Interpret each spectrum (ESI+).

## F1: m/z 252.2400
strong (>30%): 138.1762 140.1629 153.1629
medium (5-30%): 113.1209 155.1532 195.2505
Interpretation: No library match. No confident formula. Retention time: 42.6 min.

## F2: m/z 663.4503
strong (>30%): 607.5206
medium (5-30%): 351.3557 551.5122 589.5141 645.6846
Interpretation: Best ion formula, uncertain: C42H64O4P+. A better scan would help confirm this. Some main peaks are unassigned, so the spectrum may be mixed. Retention time: 42.7 min.

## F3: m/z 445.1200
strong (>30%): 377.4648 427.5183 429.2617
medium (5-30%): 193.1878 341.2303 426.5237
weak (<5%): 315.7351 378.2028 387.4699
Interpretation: Likely siloxane background ion. A better scan would help confirm this. Confidence 0.90. Retention time: 42.7 min.

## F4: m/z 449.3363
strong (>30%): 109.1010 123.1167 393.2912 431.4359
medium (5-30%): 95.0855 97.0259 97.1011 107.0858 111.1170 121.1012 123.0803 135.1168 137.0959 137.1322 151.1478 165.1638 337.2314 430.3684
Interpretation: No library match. No confident formula. Small ions: 165.1638 C12H21+, 151.1478 C11H19+, 137.1322 C10H17+, 135.1168 C10H15+, 123.1167 C9H15+, 121.1012 C9H13+, 111.1170 C8H15+, 109.1010 C8H13+, 107.0858 C8H11+, 97.1011 C7H13+, 95.0855 C7H11+. Retention time: 43.2 min.

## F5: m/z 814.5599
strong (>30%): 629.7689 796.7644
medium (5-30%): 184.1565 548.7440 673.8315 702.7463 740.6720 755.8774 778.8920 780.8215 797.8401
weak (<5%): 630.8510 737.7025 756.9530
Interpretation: Best ion formula, uncertain: C44H81NO10P+. Another ion of the same compound would help confirm this. Some main peaks are unassigned, so the spectrum may be mixed. Retention time: 44.5 min.

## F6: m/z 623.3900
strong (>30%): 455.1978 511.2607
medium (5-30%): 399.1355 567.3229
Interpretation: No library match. Tentative formulas, best first: C45H51O2+ (100% of fragment height). Retention time: 45.1 min.

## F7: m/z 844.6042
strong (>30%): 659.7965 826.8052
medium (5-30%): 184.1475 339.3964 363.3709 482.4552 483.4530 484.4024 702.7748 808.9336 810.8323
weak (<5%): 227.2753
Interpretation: Best ion formula, uncertain: C46H87NO10P+. A better scan would help confirm this. Some main peaks are unassigned, so the spectrum may be mixed. Retention time: 45.8 min.

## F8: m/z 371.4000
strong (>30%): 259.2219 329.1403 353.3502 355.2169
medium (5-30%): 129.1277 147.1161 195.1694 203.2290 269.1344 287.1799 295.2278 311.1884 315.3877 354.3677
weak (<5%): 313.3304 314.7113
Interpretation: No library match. No confident formula. Small ions: 147.1161 C11H15+, 129.1277 C8H17O+. Retention time: 46.3 min.

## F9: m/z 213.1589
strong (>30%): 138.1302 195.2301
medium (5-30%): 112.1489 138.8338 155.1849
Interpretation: Best ion formula, uncertain: C11H21N2O2+. Some main peaks are unassigned, so the spectrum may be mixed. Retention time: 46.8 min.

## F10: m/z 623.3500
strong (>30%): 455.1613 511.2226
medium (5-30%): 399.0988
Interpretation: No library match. Tentative formulas, best first: C37H52O6P+ (90% of fragment height). Retention time: 48.6 min.

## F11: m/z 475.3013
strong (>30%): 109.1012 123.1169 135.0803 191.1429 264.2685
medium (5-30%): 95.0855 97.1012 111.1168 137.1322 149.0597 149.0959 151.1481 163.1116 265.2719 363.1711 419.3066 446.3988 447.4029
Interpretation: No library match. No confident formula. Small ions: 151.1481 C11H19+, 137.1322 C10H17+, 123.1169 C9H15+, 111.1168 C8H15+, 109.1012 C8H13+, 97.1012 C7H13+, 95.0855 C7H11+. Retention time: 49.0 min.

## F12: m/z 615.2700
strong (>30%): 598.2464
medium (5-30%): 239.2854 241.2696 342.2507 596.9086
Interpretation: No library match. Tentative formulas, best first: C23H43N4O15+ (36% of fragment height); C35H39N2O8+ (32% of fragment height); C27H43N4O10S+ (36% of fragment height). Losses from the precursor: NH3 to 598.2464. Retention time: 49.2 min.

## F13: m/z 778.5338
strong (>30%): 146.9817 [C2H5NaO4P+]
medium (5-30%): 95.0855 [C7H11+] 184.0732 573.4870 595.4688
weak (<5%): 109.1011 [C8H13+] 121.1011 [C9H13+]
Interpretation: Best ion formula, uncertain: C42H78NNaO8P+. Confidence 0.51. Retention time: 50.8 min.

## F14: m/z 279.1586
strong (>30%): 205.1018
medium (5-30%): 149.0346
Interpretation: Best ion formula, uncertain: C16H23O4+. Retention time: 52.8 min.

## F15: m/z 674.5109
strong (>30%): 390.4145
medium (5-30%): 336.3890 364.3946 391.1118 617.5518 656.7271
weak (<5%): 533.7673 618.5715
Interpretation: Best ion formula, uncertain: C37H73NO7P+. Retention time: 55.5 min.

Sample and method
Organism: Homo sapiens
MS platform: LTQ Orbitrap Velos
Sample: treatment: icMERS-CoV infection; method: lipidomics LC-MS/MS positive mode, HSS T3 column, LTQ Orbitrap Velos; time: 0 h; material: primary human airway epithelial cells
Dataset: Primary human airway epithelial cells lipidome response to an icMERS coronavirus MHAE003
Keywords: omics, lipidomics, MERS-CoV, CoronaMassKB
